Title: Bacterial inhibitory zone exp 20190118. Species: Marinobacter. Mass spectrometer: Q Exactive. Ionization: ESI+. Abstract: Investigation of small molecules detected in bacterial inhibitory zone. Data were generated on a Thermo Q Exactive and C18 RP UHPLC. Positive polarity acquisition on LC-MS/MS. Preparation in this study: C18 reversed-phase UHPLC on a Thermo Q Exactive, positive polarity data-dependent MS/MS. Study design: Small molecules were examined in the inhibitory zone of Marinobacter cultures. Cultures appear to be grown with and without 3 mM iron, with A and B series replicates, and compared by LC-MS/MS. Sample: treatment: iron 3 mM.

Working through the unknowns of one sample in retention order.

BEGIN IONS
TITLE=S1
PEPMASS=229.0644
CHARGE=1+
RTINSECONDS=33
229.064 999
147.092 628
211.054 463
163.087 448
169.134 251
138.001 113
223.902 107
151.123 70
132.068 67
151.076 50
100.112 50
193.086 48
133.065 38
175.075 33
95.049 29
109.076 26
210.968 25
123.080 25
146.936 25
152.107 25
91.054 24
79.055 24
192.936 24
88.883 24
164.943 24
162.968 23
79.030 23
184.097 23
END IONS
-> Ion C9H13N2O3S+, likely [M+H]+ of C9H12N2O3S; structure open.
Fragment ions: 95.049 C6H7O+; 109.076 C6H9N2+; 132.068 C8H8N2+•; 133.065 C9H9O+; 138.001 C6H4NOS+; 147.092 C9H11N2+; 151.076 C9H11O2+; 163.087 C9H11N2O+; 211.054 C9H11N2O2S+; 229.064 precursor

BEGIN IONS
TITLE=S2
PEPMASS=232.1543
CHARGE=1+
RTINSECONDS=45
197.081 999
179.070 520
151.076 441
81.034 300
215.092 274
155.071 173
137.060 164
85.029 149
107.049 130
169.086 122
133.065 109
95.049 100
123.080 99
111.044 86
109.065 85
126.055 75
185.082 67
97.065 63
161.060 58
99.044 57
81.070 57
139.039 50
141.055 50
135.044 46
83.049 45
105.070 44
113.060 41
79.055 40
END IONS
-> Ion C11H22NO4+, likely [M+NH4]+ of C11H18O4; structure open. Some main peaks are unassigned, so the spectrum may be mixed.

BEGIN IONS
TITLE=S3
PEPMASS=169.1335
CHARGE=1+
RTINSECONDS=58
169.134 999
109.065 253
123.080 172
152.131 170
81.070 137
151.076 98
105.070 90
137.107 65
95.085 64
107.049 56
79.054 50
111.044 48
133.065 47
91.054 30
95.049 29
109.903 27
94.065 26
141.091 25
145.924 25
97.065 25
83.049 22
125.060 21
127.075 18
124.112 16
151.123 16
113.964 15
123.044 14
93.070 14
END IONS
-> Ion C9H17N2O+, likely [M+H]+ of C9H16N2O; structure open.
Fragment ions: 79.054 C6H7+; 81.070 C6H9+; 83.049 C5H7O+; 91.054 C7H7+; 93.070 C7H9+; 94.065 C6H8N+; 95.049 C6H7O+; 95.085 C7H11+; 97.065 C6H9O+; 105.070 C8H9+; 109.065 C7H9O+; 124.112 C8H14N+; 137.107 C8H13N2+; 151.123 C9H15N2+; 169.134 precursor

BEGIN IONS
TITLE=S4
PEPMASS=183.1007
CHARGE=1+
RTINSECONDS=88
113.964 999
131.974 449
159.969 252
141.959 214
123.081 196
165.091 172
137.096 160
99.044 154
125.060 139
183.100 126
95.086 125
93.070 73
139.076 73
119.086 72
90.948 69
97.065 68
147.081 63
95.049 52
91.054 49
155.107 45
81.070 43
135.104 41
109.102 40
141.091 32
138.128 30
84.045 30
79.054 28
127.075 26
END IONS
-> Ion formula probably C10H15O3+. A better scan would help confirm this. Some main peaks are unassigned, so the spectrum may be mixed.

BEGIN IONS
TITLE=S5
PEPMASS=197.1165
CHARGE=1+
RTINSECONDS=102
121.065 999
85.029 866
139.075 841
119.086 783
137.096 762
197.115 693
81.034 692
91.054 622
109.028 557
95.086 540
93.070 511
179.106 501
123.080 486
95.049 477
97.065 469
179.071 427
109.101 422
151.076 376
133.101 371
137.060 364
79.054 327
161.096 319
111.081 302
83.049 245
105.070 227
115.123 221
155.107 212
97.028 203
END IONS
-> Losses from the precursor: H2O to 179.106, C2H6O to 151.076, C2H4O2 to 137.096, CH2O2 + H2O to 133.101. Candidate ion formulas, none certain: C11H17O3+ (score 0.88, explains 96%). Under C11H17O3+: fragments: 179.106 C11H15O2+, 161.096 C11H13O+, 155.107 C9H15O2+, 151.076 C9H11O2+, 139.075 C8H11O2+, 137.096 C9H13O+, 137.060 C8H9O2+, 133.101 C10H13+, 121.065 C8H9O+, 119.086 C9H11+, 111.081 C7H11O+, 109.101 C8H13+, 109.028 C6H5O2+, 105.070 C8H9+, 97.065 C6H9O+, 97.028 C5H5O2+, 95.086 C7H11+, 95.049 C6H7O+, 93.070 C7H9+, 91.054 C7H7+, 85.029 C4H5O2+, 83.049 C5H7O+, 81.034 C5H5O+, 79.054 C6H7+. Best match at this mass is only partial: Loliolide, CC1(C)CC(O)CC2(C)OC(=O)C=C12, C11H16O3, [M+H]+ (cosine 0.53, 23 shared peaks). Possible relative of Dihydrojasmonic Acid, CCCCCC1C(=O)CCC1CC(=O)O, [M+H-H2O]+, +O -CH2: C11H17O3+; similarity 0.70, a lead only.

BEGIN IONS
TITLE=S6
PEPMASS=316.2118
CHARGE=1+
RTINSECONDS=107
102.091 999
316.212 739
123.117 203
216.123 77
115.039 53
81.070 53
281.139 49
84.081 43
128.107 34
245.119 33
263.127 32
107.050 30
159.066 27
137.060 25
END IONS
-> Ion C16H30NO5+, likely [M+H]+ of C16H29NO5; structure open.
Candidates for C16H29NO5 [M+H]+, with the chance of each: COC(=O)CCC(=O)OCCN1C(C)(C)CC(O)CC1(C)C, p=0.11; CC1(C)CC(OC(=O)CCCC(=O)O)CC(C)(C)N1CCO (in silico), p=0.03; COC(=O)CCC(=O)OC1CC(C)(C)N(CCO)C(C)(C)C1 (in silico), p=0.03; none of these, p=0.83
Fragment ions: 81.070 C6H9+; 84.081 C5H10N+; 102.091 C5H12NO+; 115.039 C5H7O3+; 123.117 C9H15+; 216.123 C10H18NO4+; 316.212 precursor

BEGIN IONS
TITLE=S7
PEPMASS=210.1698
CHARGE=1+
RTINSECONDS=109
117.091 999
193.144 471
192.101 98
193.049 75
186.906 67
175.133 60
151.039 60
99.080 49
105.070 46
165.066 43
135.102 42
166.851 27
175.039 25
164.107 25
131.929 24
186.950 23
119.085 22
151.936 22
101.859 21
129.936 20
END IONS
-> Ion formula probably C9H24NO4+. The call may need more than this one scan.
Candidates for C9H20O4 [M+NH4]+, with the chance of each: 1-[2-(2-hydroxypropoxy)propoxy]propan-2-ol, CC(O)COCC(C)OCC(C)O, p=0.08; 3-[3-(3-hydroxypropoxy)propoxy]propan-1-ol, OCCCOCCCOCCCO, p=0.05; none of these, p=0.87
Fragment ions: 99.080 C6H11O+; 105.070 C8H9+; 117.091 C6H13O2+; 135.102 C6H15O3+; 175.133 C9H19O3+; 193.144 C9H21O4+

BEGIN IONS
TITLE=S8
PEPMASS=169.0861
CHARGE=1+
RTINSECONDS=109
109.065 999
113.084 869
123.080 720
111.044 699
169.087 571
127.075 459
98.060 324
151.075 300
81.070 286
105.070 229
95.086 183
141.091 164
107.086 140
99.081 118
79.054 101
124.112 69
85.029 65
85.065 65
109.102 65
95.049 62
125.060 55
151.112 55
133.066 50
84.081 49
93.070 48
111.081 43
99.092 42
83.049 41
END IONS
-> Ion C9H13O3+, likely [M+H]+ of C9H12O3; structure open.
Candidates for C9H12O3 [M+H]+, with the chance of each: 3-methyl-2-(3-oxobutyl)-2H-furan-5-one, CC(=O)CCC1OC(=O)C=C1C, p=0.21; 3,5-dimethyl-5-(2-oxopropyl)furan-2-one, CC(=O)CC1(C)C=C(C)C(=O)O1, p=0.04; 8-oxaspiro[4.5]decane-7,9-dione, O=C1CC2(CCCC2)CC(=O)O1, p=0.03; none of these, p=0.72
Fragment ions: 79.054 C6H7+; 81.070 C6H9+; 83.049 C5H7O+; 85.029 C4H5O2+; 85.065 C5H9O+; 93.070 C7H9+; 95.049 C6H7O+; 95.086 C7H11+; 99.081 C6H11O+; 105.070 C8H9+; 107.086 C8H11+; 109.065 C7H9O+; 111.044 C6H7O2+; 111.081 C7H11O+; 125.060 C7H9O2+; 127.075 C7H11O2+; 133.066 C9H9O+; 141.091 C8H13O2+; 151.075 C9H11O2+; 169.087 precursor

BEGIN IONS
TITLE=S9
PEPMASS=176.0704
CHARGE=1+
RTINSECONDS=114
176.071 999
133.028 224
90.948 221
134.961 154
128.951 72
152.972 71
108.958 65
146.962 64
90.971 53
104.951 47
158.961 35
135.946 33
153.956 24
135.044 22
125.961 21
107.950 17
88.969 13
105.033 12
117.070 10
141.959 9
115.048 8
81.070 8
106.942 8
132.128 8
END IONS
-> Ion formula probably C10H10NO2+.

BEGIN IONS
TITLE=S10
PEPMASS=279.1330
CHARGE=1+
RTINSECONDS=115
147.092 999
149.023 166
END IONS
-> Ion formula probably C14H19N2O4+.
Candidates for C14H18N2O4 [M+H]+, with the chance of each: alpha-ribazole, Cc1cc2ncn(C3OC(CO)C(O)C3O)c2cc1C, p=0.41; none of these, p=0.59
Fragment ions: 147.092 C9H11N2+; 149.023 C8H5O3+

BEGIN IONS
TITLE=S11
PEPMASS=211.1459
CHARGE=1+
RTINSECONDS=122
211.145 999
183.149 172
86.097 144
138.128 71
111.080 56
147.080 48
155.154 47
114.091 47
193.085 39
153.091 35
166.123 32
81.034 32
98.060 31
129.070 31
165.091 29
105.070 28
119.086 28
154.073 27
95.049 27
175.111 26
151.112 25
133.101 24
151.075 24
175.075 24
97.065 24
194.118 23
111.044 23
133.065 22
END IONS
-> Fragments with one fitting formula: 155.154 C9H19N2+, 138.128 C9H16N+, 133.101 C10H13+, 119.086 C9H11+, 114.091 C6H12NO+, 105.070 C8H9+, 97.065 C6H9O+, 86.097 C5H12N+, 81.034 C5H5O+. Commonly read as 86.097 (leucine or isoleucine immonium), though other structures fit.

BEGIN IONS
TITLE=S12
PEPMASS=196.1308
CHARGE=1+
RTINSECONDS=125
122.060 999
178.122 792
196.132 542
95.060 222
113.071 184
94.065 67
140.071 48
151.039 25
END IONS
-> Unassigned.

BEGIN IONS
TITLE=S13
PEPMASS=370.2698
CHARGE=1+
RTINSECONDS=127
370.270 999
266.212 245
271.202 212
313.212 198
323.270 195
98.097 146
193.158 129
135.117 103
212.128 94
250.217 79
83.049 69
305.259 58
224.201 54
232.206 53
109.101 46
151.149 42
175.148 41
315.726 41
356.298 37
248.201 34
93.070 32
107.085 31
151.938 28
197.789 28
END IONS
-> Ion C19H36N3O4+, likely [M+H]+ of C19H35N3O4; structure open.
Fragment ions: 83.049 C5H7O+; 93.070 C7H9+; 98.097 C6H12N+; 107.085 C8H11+; 109.101 C8H13+; 135.117 C10H15+; 175.148 C13H19+; 193.158 C13H21O+; 212.128 C11H18NO3+; 224.201 C14H26NO+; 232.206 C16H26N+; 248.201 C16H26NO+; 250.217 C16H28NO+; 266.212 C16H28NO2+; 271.202 C14H27N2O3+; 313.212 C16H29N2O4+; 370.270 precursor

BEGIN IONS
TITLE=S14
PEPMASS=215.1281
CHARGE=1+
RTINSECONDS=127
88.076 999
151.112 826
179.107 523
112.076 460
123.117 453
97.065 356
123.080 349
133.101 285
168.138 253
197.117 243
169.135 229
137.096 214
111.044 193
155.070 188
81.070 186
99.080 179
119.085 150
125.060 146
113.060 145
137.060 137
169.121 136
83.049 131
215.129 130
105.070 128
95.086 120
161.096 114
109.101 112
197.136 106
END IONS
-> Ion C11H19O4+, likely [M+H]+ of C11H18O4; structure open.
Fragment ions: 81.070 C6H9+; 83.049 C5H7O+; 95.086 C7H11+; 97.065 C6H9O+; 99.080 C6H11O+; 105.070 C8H9+; 109.101 C8H13+; 111.044 C6H7O2+; 113.060 C6H9O2+; 119.085 C9H11+; 123.117 C9H15+; 125.060 C7H9O2+; 133.101 C10H13+; 137.060 C8H9O2+; 137.096 C9H13O+; 151.112 C10H15O+; 155.070 C8H11O3+; 161.096 C11H13O+; 179.107 C11H15O2+; 197.117 C11H17O3+; 215.129 precursor

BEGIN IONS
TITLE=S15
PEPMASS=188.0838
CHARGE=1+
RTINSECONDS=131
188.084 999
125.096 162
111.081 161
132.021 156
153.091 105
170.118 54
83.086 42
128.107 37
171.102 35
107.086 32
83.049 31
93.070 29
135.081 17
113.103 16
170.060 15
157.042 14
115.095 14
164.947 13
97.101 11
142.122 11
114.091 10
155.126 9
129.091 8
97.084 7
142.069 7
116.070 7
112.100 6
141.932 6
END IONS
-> Losses from the precursor: C4H8 to 132.021. Fragments with one fitting formula: 135.081 C9H11O+, 125.096 C8H13O+, 111.081 C7H11O+, 107.086 C8H11+, 97.101 C7H13+, 93.070 C7H9+, 83.086 C6H11+, 83.049 C5H7O+. Candidate ion formulas, none certain: C8H15NO2P+ (score 0.48, explains 66%).

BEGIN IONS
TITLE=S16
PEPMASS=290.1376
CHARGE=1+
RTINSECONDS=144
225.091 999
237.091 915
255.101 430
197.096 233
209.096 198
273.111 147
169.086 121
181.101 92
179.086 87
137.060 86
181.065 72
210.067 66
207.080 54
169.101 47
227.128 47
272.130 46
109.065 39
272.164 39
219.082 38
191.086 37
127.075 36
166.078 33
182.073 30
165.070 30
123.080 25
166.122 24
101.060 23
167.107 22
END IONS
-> Likely calcium adduct ion: CaC10H27O5Na+.

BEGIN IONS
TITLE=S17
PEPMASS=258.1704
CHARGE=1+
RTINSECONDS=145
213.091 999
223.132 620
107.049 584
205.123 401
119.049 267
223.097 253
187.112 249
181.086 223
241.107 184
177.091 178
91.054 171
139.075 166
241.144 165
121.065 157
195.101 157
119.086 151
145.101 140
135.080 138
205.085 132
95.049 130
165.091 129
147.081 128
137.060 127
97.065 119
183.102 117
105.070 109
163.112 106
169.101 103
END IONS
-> Composition C13H24NO4+; not identified further.
Fragment ions: 91.054 C7H7+; 95.049 C6H7O+; 97.065 C6H9O+; 105.070 C8H9+; 107.049 C7H7O+; 119.049 C8H7O+; 119.086 C9H11+; 121.065 C8H9O+; 135.080 C9H11O+; 137.060 C8H9O2+; 139.075 C8H11O2+; 145.101 C11H13+; 147.081 C10H11O+; 163.112 C11H15O+; 165.091 C10H13O2+; 169.101 C13H13+; 177.091 C11H13O2+; 181.086 C10H13O3+; 183.102 C10H15O3+; 187.112 C13H15O+; 195.101 C11H15O3+; 205.123 C13H17O2+; 223.132 C13H19O3+; 241.144 C13H21O4+

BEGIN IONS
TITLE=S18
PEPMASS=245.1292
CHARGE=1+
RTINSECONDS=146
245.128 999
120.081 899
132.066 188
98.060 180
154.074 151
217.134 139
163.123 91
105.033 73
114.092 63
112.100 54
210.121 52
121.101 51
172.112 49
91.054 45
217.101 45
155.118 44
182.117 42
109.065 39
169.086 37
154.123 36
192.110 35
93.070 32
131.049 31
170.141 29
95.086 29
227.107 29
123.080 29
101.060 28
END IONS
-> [M+H]+ of C14H16N2O2; probably cyclo(L-Phe-D-Pro), O=C1NC(Cc2ccccc2)C(=O)N2CCCC12 or a near isomer.
Candidates for C14H16N2O2 [M+H]+, with the chance of each: cyclo(L-Phe-D-Pro), O=C1NC(Cc2ccccc2)C(=O)N2CCCC12, p=0.78; none of these, p=0.22
Fragment ions: 91.054 C7H7+; 98.060 C5H8NO+; 105.033 C7H5O+; 109.065 C7H9O+; 114.092 C6H12NO+; 120.081 C8H10N+; 121.101 C9H13+; 154.074 C7H10N2O2+•; 163.123 C10H15N2+; 172.112 C12H14N+; 217.134 C13H17N2O+; 245.128 precursor

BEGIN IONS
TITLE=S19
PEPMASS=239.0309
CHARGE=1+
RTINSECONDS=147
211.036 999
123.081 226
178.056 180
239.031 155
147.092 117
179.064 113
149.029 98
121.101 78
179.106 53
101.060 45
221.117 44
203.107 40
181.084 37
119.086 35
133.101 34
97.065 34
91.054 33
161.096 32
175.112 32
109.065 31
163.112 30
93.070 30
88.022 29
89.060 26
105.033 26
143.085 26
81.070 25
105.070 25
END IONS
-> Losses from the precursor: CO to 211.036. Candidate ion formulas, none certain: C10H11N2OS2+ (score 0.88, explains 64%). The first would be C10H10N2OS2 as [M+H]+. Under C10H11N2OS2+: fragment formulas: 211.036 C9H11N2S2+, 179.064 C9H11N2S+, 147.092 C9H11N2+.
